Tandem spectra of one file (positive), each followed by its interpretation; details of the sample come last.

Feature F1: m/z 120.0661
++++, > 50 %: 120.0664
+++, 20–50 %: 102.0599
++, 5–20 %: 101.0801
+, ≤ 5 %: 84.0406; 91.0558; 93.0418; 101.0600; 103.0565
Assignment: Best ion formula, uncertain: C4H10NO3+. Observed at 0.3 min.

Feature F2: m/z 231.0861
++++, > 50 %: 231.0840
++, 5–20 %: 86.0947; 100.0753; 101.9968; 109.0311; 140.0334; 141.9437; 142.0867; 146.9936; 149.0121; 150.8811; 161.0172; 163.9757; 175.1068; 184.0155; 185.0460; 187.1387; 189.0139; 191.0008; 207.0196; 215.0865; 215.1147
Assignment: Neutral losses: C2H6O to 185.0460. By mass alone: 86.0947 C5H12N+. Often a marker: 86.0947 (leucine or isoleucine immonium); isomers are possible. Observed at 0.5 min.

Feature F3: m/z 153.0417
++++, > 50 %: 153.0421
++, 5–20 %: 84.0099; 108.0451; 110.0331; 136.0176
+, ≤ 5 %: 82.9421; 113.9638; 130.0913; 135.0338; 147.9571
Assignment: Best ion formula, uncertain: C5H5N4O2+. Observed at 1.5 min.

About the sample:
Organism or sample type: Mus musculus
Mass spectrometer: maXis
Preparation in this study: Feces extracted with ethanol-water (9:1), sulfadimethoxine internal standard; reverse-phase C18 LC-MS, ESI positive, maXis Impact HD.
This injection: method: reverse phase C18, ESI positive, maXis Impact HD; strain: B6; material: feces; genotype: Cd8a knockout; antibiotics: none; treatment: high-fat diet; health: FVB NASH driven HCC, CD8ko; extract: ethanol-water (9:1); time: 6 months
Data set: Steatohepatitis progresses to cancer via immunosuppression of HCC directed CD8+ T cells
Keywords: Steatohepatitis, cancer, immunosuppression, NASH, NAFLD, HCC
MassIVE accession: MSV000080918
